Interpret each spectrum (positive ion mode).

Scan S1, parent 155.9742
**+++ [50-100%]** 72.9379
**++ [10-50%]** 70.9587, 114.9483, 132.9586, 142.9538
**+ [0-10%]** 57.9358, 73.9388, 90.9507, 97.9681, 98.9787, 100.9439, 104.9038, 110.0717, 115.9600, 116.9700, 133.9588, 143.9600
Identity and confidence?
Reads as inorganic or metal-containing ion. Retention time: 14.0 min.

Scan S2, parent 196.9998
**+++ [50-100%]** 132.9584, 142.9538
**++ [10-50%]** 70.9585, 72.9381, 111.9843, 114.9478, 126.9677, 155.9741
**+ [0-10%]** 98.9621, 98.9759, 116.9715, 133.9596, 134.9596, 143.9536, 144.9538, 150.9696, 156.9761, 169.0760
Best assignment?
Reads as inorganic or metal-containing ion. Retention time: 14.1 min.

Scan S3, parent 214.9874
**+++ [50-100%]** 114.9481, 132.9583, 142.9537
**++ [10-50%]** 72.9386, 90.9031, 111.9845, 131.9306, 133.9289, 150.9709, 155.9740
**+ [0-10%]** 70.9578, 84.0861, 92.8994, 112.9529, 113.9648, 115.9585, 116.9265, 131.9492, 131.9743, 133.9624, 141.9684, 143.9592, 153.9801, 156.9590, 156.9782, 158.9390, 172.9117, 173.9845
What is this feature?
Reads as inorganic or metal-containing ion. Retention time: 14.1 min.

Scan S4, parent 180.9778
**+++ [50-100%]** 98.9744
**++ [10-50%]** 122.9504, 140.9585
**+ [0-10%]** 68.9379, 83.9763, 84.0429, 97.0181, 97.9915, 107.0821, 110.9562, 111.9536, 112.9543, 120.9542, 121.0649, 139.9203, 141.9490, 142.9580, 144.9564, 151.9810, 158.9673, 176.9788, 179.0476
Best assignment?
Reads as inorganic or metal-containing ion. Retention time: 14.1 min.

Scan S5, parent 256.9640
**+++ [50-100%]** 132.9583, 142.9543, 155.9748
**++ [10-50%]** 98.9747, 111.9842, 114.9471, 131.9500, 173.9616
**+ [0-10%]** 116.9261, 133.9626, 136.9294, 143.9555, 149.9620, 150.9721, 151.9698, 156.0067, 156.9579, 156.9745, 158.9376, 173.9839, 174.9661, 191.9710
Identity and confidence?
Reads as inorganic or metal-containing ion. Retention time: 14.6 min.

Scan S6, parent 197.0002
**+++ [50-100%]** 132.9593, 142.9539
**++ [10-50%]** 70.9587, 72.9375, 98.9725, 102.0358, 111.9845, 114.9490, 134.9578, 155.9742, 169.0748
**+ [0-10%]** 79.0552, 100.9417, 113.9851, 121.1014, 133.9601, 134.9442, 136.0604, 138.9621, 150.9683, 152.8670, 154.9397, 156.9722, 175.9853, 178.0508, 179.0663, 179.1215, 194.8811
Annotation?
Reads as inorganic or metal-containing ion. Retention time: 15.1 min.

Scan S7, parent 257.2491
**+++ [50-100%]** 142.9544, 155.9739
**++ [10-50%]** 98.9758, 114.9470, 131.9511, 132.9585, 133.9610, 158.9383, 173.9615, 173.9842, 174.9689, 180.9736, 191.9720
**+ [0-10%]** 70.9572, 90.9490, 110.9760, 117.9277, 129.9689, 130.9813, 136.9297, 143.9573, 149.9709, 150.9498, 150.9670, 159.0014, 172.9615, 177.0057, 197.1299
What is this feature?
Reads as inorganic or metal-containing ion. Retention time: 15.8 min.

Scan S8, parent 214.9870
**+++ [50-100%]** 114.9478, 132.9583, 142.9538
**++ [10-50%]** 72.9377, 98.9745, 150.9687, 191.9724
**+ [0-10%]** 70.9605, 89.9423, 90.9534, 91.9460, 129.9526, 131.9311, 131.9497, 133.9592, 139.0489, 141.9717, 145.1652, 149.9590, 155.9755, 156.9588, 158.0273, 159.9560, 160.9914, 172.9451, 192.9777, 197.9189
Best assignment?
Reads as inorganic or metal-containing ion. Retention time: 15.9 min.

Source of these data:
Instrument: impact
Study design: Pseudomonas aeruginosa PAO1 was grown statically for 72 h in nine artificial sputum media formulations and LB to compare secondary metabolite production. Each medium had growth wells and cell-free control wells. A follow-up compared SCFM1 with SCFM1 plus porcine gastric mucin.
Setting: static 24-well plate, 37 C
Time: 72 h
Run type: medium control
Medium: LB
Project: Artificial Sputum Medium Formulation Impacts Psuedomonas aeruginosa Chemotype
